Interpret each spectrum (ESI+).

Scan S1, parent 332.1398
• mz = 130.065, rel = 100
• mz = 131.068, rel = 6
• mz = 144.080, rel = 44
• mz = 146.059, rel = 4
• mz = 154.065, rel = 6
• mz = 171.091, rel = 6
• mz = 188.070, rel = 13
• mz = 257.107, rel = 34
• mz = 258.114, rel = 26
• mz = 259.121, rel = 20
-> Neutral losses: C2H5NO2 to 257.107. Small ions: 171.091 C11H11N2+, 144.080 C10H10N+, 130.065 C9H8N+. Often a marker: 130.065 (indole methylene); isomers are possible. Ranked ion formulas (unconfirmed): C20H18N3O2+ (69% of fragment height). Elutes at 254 s.

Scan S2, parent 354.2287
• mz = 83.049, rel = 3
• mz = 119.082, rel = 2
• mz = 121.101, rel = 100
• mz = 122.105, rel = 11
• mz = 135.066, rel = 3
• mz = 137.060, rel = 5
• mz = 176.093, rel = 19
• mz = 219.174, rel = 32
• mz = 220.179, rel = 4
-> Small ions: 121.101 C9H13+. Ranked ion formulas (unconfirmed): C19H32NO5+ (56% of fragment height). Elutes at 290 s.

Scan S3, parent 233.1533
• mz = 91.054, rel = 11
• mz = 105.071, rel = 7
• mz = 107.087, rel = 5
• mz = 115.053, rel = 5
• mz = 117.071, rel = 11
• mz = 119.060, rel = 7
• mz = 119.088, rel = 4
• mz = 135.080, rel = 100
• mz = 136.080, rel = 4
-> Ion C15H21O2+, likely [M+H]+ of C15H20O2; structure open. A better scan would help confirm this. Elutes at 304 s.
Ranked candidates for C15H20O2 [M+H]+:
0.07 8-Hydroxy-ar-turmerone, CC(C)=CC(=O)C(O)C(C)c1ccc(C)cc1
0.04 Turmeronol A, CC(C)=CC(=O)CC(C)c1ccc(C)c(O)c1
0.89 other

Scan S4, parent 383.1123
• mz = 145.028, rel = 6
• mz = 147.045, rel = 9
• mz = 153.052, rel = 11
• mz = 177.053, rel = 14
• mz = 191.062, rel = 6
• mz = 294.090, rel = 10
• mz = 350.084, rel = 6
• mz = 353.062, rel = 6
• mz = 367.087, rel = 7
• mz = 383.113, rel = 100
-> Main product ions: 177.053 C10H9O3+, 145.028 C9H5O2+. Best ion formula, uncertain: C21H19O7+. Elutes at 302 s.

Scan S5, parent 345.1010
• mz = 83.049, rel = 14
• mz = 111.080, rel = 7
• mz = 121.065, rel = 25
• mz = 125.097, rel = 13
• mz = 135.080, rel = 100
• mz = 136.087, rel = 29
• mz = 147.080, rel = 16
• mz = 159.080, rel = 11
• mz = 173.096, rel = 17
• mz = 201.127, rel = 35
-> Small ions: 136.087 C7H10N3+, 135.080 C9H11O+, 121.065 C8H9O+, 111.080 C7H11O+, 83.049 C5H7O+. Elutes at 443 s.

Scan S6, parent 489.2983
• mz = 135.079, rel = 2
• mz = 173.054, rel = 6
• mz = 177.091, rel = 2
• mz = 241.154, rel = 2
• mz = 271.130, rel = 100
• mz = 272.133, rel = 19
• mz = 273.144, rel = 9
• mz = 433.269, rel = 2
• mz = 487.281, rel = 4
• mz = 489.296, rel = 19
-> Ion C30H42NaO4+, likely [M+Na]+ of C30H42O4; structure open. Elutes at 458 s.

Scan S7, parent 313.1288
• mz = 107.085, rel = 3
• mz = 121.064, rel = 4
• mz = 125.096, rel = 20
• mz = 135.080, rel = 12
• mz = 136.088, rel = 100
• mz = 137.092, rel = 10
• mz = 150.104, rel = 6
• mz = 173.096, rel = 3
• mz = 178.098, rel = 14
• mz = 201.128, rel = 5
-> Small ions: 135.080 C9H11O+, 125.096 C8H13O+. Ranked ion formulas (unconfirmed): C15H21O7+ (70% of fragment height). Elutes at 411 s.

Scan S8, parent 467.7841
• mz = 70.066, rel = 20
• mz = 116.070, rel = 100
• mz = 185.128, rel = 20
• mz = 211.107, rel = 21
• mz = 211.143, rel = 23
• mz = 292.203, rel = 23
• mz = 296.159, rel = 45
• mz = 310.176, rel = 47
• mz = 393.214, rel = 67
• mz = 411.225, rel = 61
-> Small ions: 116.070 C5H10NO2+. Elutes at 252 s.

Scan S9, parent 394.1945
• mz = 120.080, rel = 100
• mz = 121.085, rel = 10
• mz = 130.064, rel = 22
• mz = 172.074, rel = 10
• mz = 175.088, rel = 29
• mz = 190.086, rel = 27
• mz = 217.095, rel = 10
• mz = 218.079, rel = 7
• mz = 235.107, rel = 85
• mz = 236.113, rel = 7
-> No annotation. Elutes at 230 s.

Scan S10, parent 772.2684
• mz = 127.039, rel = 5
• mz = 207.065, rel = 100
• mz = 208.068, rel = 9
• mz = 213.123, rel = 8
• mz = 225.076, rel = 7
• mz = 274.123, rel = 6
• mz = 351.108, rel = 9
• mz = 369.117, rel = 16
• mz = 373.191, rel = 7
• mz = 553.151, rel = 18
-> Ion C34H46NO19+, likely [M+NH4]+ of C34H42O19; structure open. Class: Cinnamic acids and derivatives. Elutes at 253 s.
Ranked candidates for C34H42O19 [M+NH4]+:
0.07 3',6-Disinapoylsucrose, COc1cc(C=CC(=O)OCC2OC(OC3(CO)OC(CO)C(O)C3OC(=O)C=Cc3cc(OC)c(O)c(OC)c3)C(O)C(O)C2O)cc(OC)c1O
0.06 Sibiricose A4, COc1cc(C=CC(=O)OC2C(CO)OC(OC3(CO)OC(CO)C(O)C3OC(=O)C=Cc3cc(OC)c(O)c(OC)c3)C(O)C2O)cc(OC)c1O
0.05 COc1cc(C=CC(=O)OCC2OC(CO)(OC3OC(CO)C(O)C(OC(=O)C=Cc4cc(OC)c(O)c(OC)c4)C3O)C(O)C2O)cc(OC)c1O
0.04 1,2-Disinapoylgentiobiose, COc1cc(C=CC(=O)OC2OC(COC3OC(CO)C(O)C(O)C3O)C(O)C(O)C2OC(=O)C=Cc2cc(OC)c(O)c(OC)c2)cc(OC)c1O
0.04 COc1cc(C=CC(=O)OC2C(OC3(CO)OC(CO)C(O)C3OC(=O)C=Cc3cc(OC)c(O)c(OC)c3)OC(CO)C(O)C2O)cc(OC)c1O
0.74 other

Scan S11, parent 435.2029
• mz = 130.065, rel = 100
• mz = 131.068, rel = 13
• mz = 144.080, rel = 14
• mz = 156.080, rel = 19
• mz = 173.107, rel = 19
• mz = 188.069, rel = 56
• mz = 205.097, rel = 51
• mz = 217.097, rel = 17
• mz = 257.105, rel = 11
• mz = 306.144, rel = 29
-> [M+H]+ of C24H26N4O4; best candidate, uncertain: 1,1'-Ethylidenebistryptophan, CC(n1cc(CC(N)C(=O)O)c2ccccc21)n1cc(CC(N)C(=O)O)c2ccccc21. Elutes at 261 s.
Ranked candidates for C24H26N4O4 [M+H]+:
0.67 1,1'-Ethylidenebistryptophan, CC(n1cc(CC(N)C(=O)O)c2ccccc21)n1cc(CC(N)C(=O)O)c2ccccc21
0.33 other

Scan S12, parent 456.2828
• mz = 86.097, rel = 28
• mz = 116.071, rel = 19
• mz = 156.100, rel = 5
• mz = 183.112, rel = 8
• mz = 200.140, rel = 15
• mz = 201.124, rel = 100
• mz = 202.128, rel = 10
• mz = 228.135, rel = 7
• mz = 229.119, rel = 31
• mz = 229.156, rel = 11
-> The ion is C21H38N5O6+. A better scan would help confirm this. Elutes at 225 s.

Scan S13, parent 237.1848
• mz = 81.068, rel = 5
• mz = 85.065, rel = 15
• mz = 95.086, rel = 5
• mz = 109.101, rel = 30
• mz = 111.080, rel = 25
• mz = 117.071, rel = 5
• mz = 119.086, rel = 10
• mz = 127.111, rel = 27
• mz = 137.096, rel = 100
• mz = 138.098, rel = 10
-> Ion C15H25O2+, likely [M+H]+ of C15H24O2; structure open. Class: Prenol lipids. Elutes at 376 s.
Ranked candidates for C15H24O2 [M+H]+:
0.19 CC1=CC(=O)C(C(C)CC(=O)CC(C)C)CC1 (in silico)
0.81 other

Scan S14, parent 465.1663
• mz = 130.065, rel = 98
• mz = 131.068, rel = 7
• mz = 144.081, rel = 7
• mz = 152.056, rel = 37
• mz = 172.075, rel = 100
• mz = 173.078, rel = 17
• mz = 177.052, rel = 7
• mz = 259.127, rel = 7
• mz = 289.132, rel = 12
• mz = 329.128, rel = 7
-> Small ions: 144.081 C10H10N+, 130.065 C9H8N+. Often a marker: 130.065 (indole methylene); isomers are possible. Elutes at 317 s.

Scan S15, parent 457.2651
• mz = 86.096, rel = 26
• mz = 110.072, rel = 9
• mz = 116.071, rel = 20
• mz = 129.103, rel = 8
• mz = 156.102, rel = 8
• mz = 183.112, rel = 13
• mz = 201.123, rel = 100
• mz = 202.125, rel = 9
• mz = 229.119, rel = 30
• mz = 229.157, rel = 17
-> Best ion formula, uncertain: C21H37N4O7+. Another ion of the same compound would help confirm this. Elutes at 226 s.

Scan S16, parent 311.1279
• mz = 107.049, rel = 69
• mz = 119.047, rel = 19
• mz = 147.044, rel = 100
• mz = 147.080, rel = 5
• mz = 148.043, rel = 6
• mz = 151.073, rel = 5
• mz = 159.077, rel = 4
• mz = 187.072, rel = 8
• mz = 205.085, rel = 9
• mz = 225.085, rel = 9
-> [M+H]+ of C19H18O4; best candidate, uncertain: 5-hydroxy-1,7-bis(4-hydroxyphenyl)hepta-4,6-dien-3-one, O=C(C=C(O)C=Cc1ccc(O)cc1)CCc1ccc(O)cc1. Class: Diarylheptanoids. Elutes at 354 s.
Ranked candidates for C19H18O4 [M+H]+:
0.69 5-hydroxy-1,7-bis(4-hydroxyphenyl)hepta-4,6-dien-3-one, O=C(C=C(O)C=Cc1ccc(O)cc1)CCc1ccc(O)cc1
0.05 O=C1C=C(c2ccc(O)cc2)OC(CCc2ccc(O)cc2)C1
0.26 other

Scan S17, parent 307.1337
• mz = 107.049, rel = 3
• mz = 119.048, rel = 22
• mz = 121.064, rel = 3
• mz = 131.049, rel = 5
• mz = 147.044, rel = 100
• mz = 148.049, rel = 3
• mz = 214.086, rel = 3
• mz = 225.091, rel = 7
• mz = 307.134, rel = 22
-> Best ion formula, uncertain: C20H19O3+. Elutes at 300 s.
Ranked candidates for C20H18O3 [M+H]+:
0.42 Cc1ccc(C=CC(=O)CC(=O)C=Cc2ccc(O)cc2)cc1
0.04 Cc1cccc(C=CC(=O)CC(=O)C=Cc2cccc(O)c2)c1
0.54 other

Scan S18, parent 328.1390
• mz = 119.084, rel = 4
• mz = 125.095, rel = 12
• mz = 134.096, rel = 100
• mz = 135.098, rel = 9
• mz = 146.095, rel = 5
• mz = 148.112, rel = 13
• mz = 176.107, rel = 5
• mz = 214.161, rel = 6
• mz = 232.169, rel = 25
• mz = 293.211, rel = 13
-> Best ion formula, uncertain: C15H22NO7+. Elutes at 406 s.

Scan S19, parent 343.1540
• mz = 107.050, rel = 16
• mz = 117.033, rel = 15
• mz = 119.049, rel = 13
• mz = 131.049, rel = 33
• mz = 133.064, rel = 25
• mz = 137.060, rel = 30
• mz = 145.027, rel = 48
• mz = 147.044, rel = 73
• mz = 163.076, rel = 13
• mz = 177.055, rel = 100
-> Assigned ions: 177.055 C10H9O3+, 147.044 C9H7O2+, 145.027 C9H5O2+, 137.060 C8H9O2+, 133.064 C9H9O+, 131.049 C9H7O+. Ion C20H23O5+, likely [M+H]+ of C20H22O5; structure open. Elutes at 287 s.
Ranked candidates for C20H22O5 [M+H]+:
0.13 COc1cc(C=CC(=O)CC(O)CCc2ccc(O)cc2)ccc1O (in silico)
0.87 other

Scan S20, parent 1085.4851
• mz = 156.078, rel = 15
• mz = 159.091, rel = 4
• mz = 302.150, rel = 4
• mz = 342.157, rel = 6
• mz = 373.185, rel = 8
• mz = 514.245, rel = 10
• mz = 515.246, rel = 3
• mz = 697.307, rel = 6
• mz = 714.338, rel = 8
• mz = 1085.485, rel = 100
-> Small ions: 159.091 C10H11N2+. Often a marker: 159.091 (tryptophan immonium); isomers are possible. Elutes at 265 s.

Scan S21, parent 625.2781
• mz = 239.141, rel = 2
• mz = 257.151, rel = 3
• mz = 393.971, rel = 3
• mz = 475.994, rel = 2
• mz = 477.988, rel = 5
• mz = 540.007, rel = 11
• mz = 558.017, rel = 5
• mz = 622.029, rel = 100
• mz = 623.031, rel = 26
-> Best ion formula, uncertain: C36H42NaO8+. Another ion of the same compound would help confirm this. Some main peaks are unassigned, so the spectrum may be mixed. Elutes at 447 s.

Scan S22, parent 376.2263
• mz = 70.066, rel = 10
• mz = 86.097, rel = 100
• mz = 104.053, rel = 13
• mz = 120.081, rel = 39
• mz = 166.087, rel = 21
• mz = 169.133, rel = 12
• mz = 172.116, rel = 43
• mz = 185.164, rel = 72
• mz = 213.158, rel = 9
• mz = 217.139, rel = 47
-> The ion is C17H34N3O4S+. A better scan would help confirm this. Elutes at 232 s.

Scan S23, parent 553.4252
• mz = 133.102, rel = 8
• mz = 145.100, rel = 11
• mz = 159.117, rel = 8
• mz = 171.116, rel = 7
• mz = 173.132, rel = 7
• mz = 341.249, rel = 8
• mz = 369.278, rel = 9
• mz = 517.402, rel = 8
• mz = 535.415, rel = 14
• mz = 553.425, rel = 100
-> Neutral losses: H2O to 535.415, 2 H2O to 517.402. Assigned ions: 535.415 C36H55O3+, 517.402 C36H53O2+, 369.278 C25H37O2+, 171.116 C13H15+, 159.117 C12H15+, 145.100 C11H13+. Best ion formula, uncertain: C36H57O4+. Elutes at 403 s.

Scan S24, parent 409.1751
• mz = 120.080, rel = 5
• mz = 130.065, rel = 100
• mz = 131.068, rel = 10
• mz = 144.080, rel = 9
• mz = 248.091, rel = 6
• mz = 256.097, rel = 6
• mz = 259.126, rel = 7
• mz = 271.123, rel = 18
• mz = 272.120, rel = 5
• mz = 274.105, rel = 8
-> Small ions: 144.080 C10H10N+, 130.065 C9H8N+. Often a marker: 130.065 (indole methylene); isomers are possible. Elutes at 280 s.

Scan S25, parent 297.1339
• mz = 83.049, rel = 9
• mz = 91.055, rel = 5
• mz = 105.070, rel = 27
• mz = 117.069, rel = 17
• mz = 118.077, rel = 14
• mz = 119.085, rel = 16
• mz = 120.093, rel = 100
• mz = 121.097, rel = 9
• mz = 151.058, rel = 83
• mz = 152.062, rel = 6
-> Neutral losses: C6H12O6 to 117.069. Small ions: 117.069 C9H9+, 105.070 C8H9+, 83.049 C5H7O+. Elutes at 408 s.

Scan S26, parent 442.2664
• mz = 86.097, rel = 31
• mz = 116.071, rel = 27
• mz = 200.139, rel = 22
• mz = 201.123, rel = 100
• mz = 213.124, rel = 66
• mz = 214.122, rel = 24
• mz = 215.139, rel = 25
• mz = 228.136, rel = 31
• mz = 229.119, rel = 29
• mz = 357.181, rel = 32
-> Small ions: 86.097 C5H12N+. Often a marker: 86.097 (leucine or isoleucine immonium); isomers are possible. Elutes at 207 s.

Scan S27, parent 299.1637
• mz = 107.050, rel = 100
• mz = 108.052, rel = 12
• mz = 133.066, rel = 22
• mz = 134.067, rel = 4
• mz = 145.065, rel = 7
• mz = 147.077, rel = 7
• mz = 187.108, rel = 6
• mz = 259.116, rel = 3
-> Best ion formula, uncertain: C19H23O3+. Another ion of the same compound would help confirm this. Elutes at 267 s.

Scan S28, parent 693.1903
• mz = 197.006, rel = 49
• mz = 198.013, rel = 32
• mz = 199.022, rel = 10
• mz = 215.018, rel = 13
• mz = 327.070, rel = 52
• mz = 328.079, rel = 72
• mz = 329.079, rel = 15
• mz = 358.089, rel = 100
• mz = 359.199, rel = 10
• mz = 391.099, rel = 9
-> Best ion formula, uncertain: C32H34N2NaO14+. Elutes at 258 s.

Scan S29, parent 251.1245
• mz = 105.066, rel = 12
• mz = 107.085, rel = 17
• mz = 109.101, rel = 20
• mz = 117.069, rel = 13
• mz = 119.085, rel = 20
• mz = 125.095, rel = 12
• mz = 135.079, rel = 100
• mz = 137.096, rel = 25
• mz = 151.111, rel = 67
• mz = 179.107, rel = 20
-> Neutral losses: C6H10O4 to 105.066. Small ions: 151.111 C10H15O+, 137.096 C9H13O+, 109.101 C8H13+. Elutes at 289 s.

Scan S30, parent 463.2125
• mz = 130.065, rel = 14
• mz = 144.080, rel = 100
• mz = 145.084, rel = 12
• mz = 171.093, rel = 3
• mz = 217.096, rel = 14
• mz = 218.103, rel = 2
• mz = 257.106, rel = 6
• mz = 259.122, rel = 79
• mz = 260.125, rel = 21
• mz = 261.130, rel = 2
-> Small ions: 144.080 C10H10N+, 130.065 C9H8N+. Elutes at 309 s.

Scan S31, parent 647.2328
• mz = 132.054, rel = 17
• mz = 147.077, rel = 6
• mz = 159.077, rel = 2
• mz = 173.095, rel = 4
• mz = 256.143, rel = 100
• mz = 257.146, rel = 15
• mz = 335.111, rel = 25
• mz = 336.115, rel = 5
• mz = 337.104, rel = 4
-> Ranked ion formulas (unconfirmed): C31H36N4NaO10+ (93% of fragment height). Elutes at 412 s.

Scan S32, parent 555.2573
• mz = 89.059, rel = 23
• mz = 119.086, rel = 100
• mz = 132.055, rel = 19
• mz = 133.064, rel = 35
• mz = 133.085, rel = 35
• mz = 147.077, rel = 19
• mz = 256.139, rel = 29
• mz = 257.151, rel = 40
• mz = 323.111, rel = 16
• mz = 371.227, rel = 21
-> Small ions: 133.085 C6H13O3+, 132.055 C7H6N3+. Often a marker: 133.085 (polyethylene glycol unit); isomers are possible. Elutes at 464 s.

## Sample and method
Source given for the study: food metagenome
Mass spectrometer: maXis
Study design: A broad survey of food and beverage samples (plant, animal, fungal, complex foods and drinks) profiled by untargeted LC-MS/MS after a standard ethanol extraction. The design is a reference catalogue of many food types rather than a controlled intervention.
Extract: ethanol-water (19:1)
Material: Cabbage_red_raw
Food category: food_source_plant
Method: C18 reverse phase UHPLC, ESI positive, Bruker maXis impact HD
Setting: solid material, frozen
Title: GFOP - Food - Beverage - Data set 1
